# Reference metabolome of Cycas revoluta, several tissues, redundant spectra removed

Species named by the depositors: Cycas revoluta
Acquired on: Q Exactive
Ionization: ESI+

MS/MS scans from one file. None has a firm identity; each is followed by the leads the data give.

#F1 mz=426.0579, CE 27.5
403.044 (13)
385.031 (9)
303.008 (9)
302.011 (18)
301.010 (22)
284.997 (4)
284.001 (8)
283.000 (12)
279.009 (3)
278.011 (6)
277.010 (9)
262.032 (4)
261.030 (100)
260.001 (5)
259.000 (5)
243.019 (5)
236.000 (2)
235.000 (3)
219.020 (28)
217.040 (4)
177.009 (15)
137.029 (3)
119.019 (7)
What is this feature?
Ion formula probably C20H16N3O4S2+. (p = 0.69).
Peak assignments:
259.000 C12H7N2OS2+ (C8H9NO3 lost)
277.010 C12H9N2O2S2+ (C8H7NO2 lost)
301.010 C14H9N2O2S2+ (C6H7NO2 lost)
385.031 C18H13N2O4S2+ (C2H3N lost)
Ranked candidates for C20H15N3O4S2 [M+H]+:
COC(=O)c1cc(-c2cccs2)nc2c1c(=O)[nH]c(=S)n2-c1ccccc1OC: 0.11
none of these: 0.89

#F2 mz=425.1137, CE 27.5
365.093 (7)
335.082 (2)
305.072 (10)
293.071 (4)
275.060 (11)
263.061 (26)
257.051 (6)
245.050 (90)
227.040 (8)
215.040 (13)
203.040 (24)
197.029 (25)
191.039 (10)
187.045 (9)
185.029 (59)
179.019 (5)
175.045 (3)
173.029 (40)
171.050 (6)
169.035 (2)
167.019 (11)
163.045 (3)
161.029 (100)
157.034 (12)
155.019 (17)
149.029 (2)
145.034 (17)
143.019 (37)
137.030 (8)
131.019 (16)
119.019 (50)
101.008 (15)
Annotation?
Mass differences fit C6H10O5 to 263.061, C6H12O6 to 245.050, C12H20O10 to 101.008.

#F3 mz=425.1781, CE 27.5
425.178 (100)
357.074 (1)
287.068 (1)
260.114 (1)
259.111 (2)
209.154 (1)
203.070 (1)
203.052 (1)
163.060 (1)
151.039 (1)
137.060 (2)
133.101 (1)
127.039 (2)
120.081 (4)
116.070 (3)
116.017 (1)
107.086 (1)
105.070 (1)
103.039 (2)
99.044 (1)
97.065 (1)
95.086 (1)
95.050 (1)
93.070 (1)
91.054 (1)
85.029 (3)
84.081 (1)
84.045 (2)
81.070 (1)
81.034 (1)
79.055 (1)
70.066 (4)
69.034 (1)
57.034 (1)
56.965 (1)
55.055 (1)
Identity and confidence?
Fragments with one fitting formula: 163.060 C6H11O5+, 127.039 C6H7O3+, 120.081 C8H10N+, 116.070 C5H10NO2+, 107.086 C8H11+, 105.070 C8H9+, 103.039 C4H7O3+, 99.044 C5H7O2+, 97.065 C6H9O+, 95.086 C7H11+, 95.050 C6H7O+, 93.070 C7H9+, 91.054 C7H7+, 85.029 C4H5O2+, 84.081 C5H10N+, 84.045 C4H6NO+, 81.070 C6H9+, 81.034 C5H5O+, 79.055 C6H7+, 70.066 C4H8N+, 69.034 C4H5O+.

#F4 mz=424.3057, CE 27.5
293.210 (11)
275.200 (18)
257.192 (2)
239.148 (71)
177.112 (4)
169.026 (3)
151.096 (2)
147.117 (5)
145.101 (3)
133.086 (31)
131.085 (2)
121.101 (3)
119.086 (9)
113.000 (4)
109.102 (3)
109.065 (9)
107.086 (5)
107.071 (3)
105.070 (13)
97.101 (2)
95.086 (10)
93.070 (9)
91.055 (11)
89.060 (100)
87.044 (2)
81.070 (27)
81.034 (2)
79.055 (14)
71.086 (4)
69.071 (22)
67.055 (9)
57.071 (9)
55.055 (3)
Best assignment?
Ion formula probably C24H42NO5+. (p = 0.87).
Peak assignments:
57.071 C4H9+
67.055 C5H7+
69.071 C5H9+
71.086 C5H11+
79.055 C6H7+
81.070 C6H9+
91.055 C7H7+
93.070 C7H9+
95.086 C7H11+
105.070 C8H9+
107.086 C8H11+
109.065 C7H9O+
119.086 C9H11+
147.117 C11H15+
275.200 C18H27O2+ (C6H15NO3 lost)

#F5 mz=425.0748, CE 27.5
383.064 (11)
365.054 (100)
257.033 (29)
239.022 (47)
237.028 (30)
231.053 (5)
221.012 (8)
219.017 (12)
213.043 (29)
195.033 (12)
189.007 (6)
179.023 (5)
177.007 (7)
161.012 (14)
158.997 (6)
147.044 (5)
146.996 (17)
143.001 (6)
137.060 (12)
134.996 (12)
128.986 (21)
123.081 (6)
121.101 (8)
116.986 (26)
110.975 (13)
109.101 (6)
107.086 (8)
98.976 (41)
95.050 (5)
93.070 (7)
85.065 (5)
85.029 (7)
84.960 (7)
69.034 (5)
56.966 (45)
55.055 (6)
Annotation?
Likely calcium adduct ion: CaC17H21O10+. (p = 0.85)

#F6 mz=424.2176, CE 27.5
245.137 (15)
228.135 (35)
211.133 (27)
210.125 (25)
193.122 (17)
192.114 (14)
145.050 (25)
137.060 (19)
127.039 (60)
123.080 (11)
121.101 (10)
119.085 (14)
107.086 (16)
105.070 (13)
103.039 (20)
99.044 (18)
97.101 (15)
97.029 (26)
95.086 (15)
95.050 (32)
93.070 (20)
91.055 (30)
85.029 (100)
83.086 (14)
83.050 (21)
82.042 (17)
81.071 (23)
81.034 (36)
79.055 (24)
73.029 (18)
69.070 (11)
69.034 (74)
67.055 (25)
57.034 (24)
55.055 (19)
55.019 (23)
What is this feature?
Ion formula probably C18H34NO10+. (p = 0.66).
Peak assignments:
55.019 C3H3O+
55.055 C4H7+
57.034 C3H5O+
67.055 C5H7+
69.034 C4H5O+
69.070 C5H9+
73.029 C3H5O2+
79.055 C6H7+
81.034 C5H5O+
81.071 C6H9+
83.050 C5H7O+
83.086 C6H11+
85.029 C4H5O2+
91.055 C7H7+
93.070 C7H9+
95.050 C6H7O+
95.086 C7H11+
97.029 C5H5O2+
97.101 C7H13+
99.044 C5H7O2+
103.039 C4H7O3+
105.070 C8H9+
107.086 C8H11+
119.085 C9H11+
121.101 C9H13+
123.080 C8H11O+
127.039 C6H7O3+
137.060 C8H9O2+
145.050 C6H9O4+
192.114 C12H16O2+•
193.122 C12H17O2+
210.125 C12H18O3+•
211.133 C12H19O3+

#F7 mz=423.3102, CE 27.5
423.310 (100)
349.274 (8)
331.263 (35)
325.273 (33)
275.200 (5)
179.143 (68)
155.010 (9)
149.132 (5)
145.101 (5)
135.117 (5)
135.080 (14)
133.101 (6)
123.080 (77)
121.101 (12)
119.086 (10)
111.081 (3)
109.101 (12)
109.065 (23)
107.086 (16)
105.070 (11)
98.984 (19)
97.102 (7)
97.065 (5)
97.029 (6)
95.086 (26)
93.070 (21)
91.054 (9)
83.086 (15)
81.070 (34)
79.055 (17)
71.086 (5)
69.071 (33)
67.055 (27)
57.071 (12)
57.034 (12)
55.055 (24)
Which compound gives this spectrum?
Ion C25H43O5+, likely [M+H]+ of C25H42O5; structure open. (p = 0.80).
Peak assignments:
55.055 C4H7+
57.034 C3H5O+
57.071 C4H9+
67.055 C5H7+
69.071 C5H9+
71.086 C5H11+
79.055 C6H7+
81.070 C6H9+
83.086 C6H11+
91.054 C7H7+
93.070 C7H9+
95.086 C7H11+
97.029 C5H5O2+
97.065 C6H9O+
97.102 C7H13+
105.070 C8H9+
107.086 C8H11+
109.065 C7H9O+
109.101 C8H13+
111.081 C7H11O+
119.086 C9H11+
121.101 C9H13+
123.080 C8H11O+
133.101 C10H13+
135.080 C9H11O+
135.117 C10H15+
145.101 C11H13+
149.132 C11H17+
179.143 C12H19O+
275.200 C18H27O2+ (C7H16O3 lost)
325.273 C20H37O3+ (C5H6O2 lost)
331.263 C22H35O2+ (C3H8O3 lost)
349.274 C22H37O3+ (C3H6O2 lost)
423.310 C25H43O5+ precursor
Ranked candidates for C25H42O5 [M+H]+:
CCCCCc1oc(C=CCCCCCCCCC(=O)OCC(O)CO)c(C)c1C (in silico): 0.16
none of these: 0.84

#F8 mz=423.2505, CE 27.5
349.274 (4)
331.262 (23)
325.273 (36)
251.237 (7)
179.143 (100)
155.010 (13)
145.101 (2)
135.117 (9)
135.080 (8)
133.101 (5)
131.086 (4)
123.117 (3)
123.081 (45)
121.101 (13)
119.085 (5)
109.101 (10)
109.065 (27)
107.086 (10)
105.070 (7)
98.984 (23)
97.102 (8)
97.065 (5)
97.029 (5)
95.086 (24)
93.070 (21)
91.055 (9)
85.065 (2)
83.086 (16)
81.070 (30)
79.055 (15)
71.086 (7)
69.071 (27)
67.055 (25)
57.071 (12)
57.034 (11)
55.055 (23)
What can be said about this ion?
Mass differences fit H3PO4 to 325.273. Candidate ion formulas, none certain: C20H40O7P+ (score 0.55, explains 79%); C22H40KO5+ (score 0.09, explains 84%). The first would be C20H39O7P as [M+H]+. If C20H40O7P+: main product ions: 325.273 C20H37O3+, 251.237 C17H31O+, 179.143 C12H19O+, 155.010 C3H8O5P+, 135.117 C10H15+, 135.080 C9H11O+, 133.101 C10H13+, 131.086 C10H11+, 123.081 C8H11O+, 121.101 C9H13+, 119.085 C9H11+, 109.101 C8H13+, 109.065 C7H9O+, 107.086 C8H11+, 105.070 C8H9+, 98.984 H4O4P+, 97.102 C7H13+, 97.065 C6H9O+, 97.029 C5H5O2+, 95.086 C7H11+, 93.070 C7H9+, 91.055 C7H7+, 83.086 C6H11+, 81.070 C6H9+, 79.055 C6H7+, 71.086 C5H11+, 69.071 C5H9+, 67.055 C5H7+, 57.071 C4H9+, 57.034 C3H5O+, 55.055 C4H7+.

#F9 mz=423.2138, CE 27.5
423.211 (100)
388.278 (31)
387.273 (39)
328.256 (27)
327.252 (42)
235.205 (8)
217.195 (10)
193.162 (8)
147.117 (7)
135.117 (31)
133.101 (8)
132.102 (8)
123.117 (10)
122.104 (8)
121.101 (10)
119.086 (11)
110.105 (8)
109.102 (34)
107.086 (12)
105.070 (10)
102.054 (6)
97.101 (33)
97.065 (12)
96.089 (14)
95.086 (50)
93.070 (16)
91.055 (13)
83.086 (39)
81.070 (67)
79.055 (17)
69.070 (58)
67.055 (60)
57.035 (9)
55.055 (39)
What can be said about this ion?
Fragments with one fitting formula: 147.117 C11H15+, 135.117 C10H15+, 133.101 C10H13+, 132.102 C6H14NO2+, 123.117 C9H15+, 121.101 C9H13+, 119.086 C9H11+, 109.102 C8H13+, 107.086 C8H11+, 105.070 C8H9+, 102.054 C4H8NO2+, 97.101 C7H13+, 97.065 C6H9O+, 95.086 C7H11+, 93.070 C7H9+, 91.055 C7H7+, 83.086 C6H11+, 81.070 C6H9+, 79.055 C6H7+, 69.070 C5H9+.

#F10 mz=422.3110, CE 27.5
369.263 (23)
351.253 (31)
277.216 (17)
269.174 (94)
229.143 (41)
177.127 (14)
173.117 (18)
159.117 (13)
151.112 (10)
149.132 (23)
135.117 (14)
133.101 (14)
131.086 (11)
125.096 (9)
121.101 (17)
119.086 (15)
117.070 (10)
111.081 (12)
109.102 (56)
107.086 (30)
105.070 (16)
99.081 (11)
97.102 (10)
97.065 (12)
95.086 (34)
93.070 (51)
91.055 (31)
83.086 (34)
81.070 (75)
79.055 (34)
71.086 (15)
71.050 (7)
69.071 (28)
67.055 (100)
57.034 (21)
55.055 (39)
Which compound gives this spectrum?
Likely the lipid MG 18:1;O3 (C21H40O7, [M+NH4]+). (p = 0.70).
Peak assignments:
55.055 C4H7+
57.034 C3H5O+
67.055 C5H7+
69.071 C5H9+
71.050 C4H7O+
71.086 C5H11+
79.055 C6H7+
81.070 C6H9+
83.086 C6H11+
91.055 C7H7+
93.070 C7H9+
95.086 C7H11+
97.065 C6H9O+
97.102 C7H13+
99.081 C6H11O+
105.070 C8H9+
107.086 C8H11+
109.102 C8H13+
111.081 C7H11O+
117.070 C9H9+
119.086 C9H11+
121.101 C9H13+
125.096 C8H13O+
131.086 C10H11+
133.101 C10H13+
135.117 C10H15+
149.132 C11H17+
151.112 C10H15O+
159.117 C12H15+
173.117 C9H17O3+
177.127 C12H17O+
229.143 C12H21O4+ (C9H23NO3 lost)
277.216 C18H29O2+ (C3H15NO5 lost)
351.253 C21H35O4+ (H9NO3 lost)
369.263 C21H37O5+ (2 H2O + NH3 lost)

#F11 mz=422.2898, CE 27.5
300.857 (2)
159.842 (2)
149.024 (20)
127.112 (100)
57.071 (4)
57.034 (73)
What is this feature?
Ion formula probably C24H40NO5+. (p = 0.66).
Peak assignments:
57.034 C3H5O+
57.071 C4H9+
127.112 C8H15O+
149.024 C8H5O3+

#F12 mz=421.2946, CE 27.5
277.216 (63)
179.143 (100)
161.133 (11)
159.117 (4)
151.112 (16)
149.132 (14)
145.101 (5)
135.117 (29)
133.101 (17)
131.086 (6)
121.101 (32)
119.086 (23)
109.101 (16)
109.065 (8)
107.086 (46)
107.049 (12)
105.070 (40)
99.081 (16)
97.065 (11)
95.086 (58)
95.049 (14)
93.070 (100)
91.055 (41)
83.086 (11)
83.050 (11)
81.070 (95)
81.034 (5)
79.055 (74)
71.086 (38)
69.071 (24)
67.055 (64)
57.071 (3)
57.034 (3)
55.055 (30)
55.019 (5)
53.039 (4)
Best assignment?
Ion formula probably C25H41O5+.
Peak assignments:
53.039 C4H5+
55.019 C3H3O+
55.055 C4H7+
67.055 C5H7+
69.071 C5H9+
71.086 C5H11+
79.055 C6H7+
81.034 C5H5O+
81.070 C6H9+
83.050 C5H7O+
83.086 C6H11+
91.055 C7H7+
93.070 C7H9+
95.049 C6H7O+
95.086 C7H11+
97.065 C6H9O+
99.081 C6H11O+
105.070 C8H9+
107.049 C7H7O+
107.086 C8H11+
109.065 C7H9O+
109.101 C8H13+
119.086 C9H11+
121.101 C9H13+
131.086 C10H11+
133.101 C10H13+
135.117 C10H15+
145.101 C11H13+
149.132 C11H17+
151.112 C10H15O+
161.133 C12H17+
179.143 C12H19O+
277.216 C18H29O2+ (C7H12O3 lost)

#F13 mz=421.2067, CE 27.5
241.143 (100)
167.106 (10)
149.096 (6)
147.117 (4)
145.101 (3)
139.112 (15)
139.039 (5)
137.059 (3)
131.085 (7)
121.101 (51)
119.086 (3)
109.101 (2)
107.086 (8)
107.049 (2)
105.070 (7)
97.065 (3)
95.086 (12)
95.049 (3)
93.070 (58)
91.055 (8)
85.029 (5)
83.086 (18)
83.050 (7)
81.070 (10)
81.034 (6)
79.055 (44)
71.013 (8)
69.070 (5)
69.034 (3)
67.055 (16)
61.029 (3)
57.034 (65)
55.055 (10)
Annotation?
Ion C19H33O10+, likely [M+H]+ of C19H32O10; structure open. (p = 0.84).
Peak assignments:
55.055 C4H7+
57.034 C3H5O+
67.055 C5H7+
69.070 C5H9+
71.013 C3H3O2+
79.055 C6H7+
81.034 C5H5O+
81.070 C6H9+
83.050 C5H7O+
83.086 C6H11+
85.029 C4H5O2+
91.055 C7H7+
93.070 C7H9+
95.086 C7H11+
105.070 C8H9+
107.086 C8H11+
121.101 C9H13+
131.085 C10H11+
139.039 C7H7O3+
139.112 C9H15O+
147.117 C11H15+
149.096 C10H13O+
167.106 C10H15O2+
241.143 C13H21O4+ (C6H12O6 lost)

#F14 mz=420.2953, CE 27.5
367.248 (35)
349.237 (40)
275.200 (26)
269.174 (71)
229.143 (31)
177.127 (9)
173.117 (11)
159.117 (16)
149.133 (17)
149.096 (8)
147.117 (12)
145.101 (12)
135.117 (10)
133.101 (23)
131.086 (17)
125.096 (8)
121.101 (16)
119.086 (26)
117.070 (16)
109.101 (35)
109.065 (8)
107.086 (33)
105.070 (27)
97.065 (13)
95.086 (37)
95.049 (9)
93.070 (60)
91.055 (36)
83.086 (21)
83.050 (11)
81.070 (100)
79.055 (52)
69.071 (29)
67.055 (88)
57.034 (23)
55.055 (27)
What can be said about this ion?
Ion C21H42NO7+, likely [M+NH4]+ of C21H38O7; structure open. (p = 0.81).
Peak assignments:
55.055 C4H7+
57.034 C3H5O+
67.055 C5H7+
69.071 C5H9+
79.055 C6H7+
81.070 C6H9+
83.050 C5H7O+
83.086 C6H11+
91.055 C7H7+
93.070 C7H9+
95.049 C6H7O+
95.086 C7H11+
97.065 C6H9O+
105.070 C8H9+
107.086 C8H11+
109.065 C7H9O+
109.101 C8H13+
117.070 C9H9+
119.086 C9H11+
121.101 C9H13+
125.096 C8H13O+
131.086 C10H11+
133.101 C10H13+
135.117 C10H15+
145.101 C11H13+
147.117 C11H15+
149.096 C10H13O+
149.133 C11H17+
159.117 C12H15+
173.117 C9H17O3+
177.127 C12H17O+
229.143 C12H21O4+ (C9H21NO3 lost)
275.200 C18H27O2+ (C3H15NO5 lost)
349.237 C21H33O4+ (H9NO3 lost)
367.248 C21H35O5+ (2 H2O + NH3 lost)

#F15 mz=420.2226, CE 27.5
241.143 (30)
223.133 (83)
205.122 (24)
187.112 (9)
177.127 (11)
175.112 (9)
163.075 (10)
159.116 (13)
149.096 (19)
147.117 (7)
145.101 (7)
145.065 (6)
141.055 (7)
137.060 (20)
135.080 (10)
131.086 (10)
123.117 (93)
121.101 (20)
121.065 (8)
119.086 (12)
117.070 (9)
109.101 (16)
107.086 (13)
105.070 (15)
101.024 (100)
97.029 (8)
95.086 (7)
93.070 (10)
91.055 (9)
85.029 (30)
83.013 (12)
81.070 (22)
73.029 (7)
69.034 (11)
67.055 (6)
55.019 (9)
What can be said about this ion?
Ion C19H34NO9+, likely [M+NH4]+ of C19H30O9; structure open. (p = 0.87).
Peak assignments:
55.019 C3H3O+
67.055 C5H7+
69.034 C4H5O+
73.029 C3H5O2+
81.070 C6H9+
83.013 C4H3O2+
85.029 C4H5O2+
91.055 C7H7+
93.070 C7H9+
95.086 C7H11+
97.029 C5H5O2+
101.024 C4H5O3+
105.070 C8H9+
107.086 C8H11+
109.101 C8H13+
117.070 C9H9+
119.086 C9H11+
121.065 C8H9O+
121.101 C9H13+
123.117 C9H15+
131.086 C10H11+
135.080 C9H11O+
137.060 C8H9O2+
141.055 C7H9O3+
145.065 C10H9O+
145.101 C11H13+
147.117 C11H15+
149.096 C10H13O+
159.116 C12H15+
163.075 C10H11O2+
175.112 C12H15O+
177.127 C12H17O+
187.112 C13H15O+
205.122 C13H17O2+
223.133 C13H19O3+ (C6H15NO6 lost)
241.143 C13H21O4+ (C6H13NO5 lost)

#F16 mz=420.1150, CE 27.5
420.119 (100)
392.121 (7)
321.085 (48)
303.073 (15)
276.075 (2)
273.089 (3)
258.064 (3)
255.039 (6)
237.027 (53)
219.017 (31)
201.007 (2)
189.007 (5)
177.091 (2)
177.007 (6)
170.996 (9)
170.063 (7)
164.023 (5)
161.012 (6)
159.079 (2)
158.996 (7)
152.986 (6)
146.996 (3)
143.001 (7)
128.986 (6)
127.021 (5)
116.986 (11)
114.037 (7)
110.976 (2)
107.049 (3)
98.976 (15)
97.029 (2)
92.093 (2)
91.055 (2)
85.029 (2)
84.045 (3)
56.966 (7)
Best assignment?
Mass differences fit CO to 392.121. Fragments with one fitting formula: 107.049 C7H7O+, 84.045 C4H6NO+.
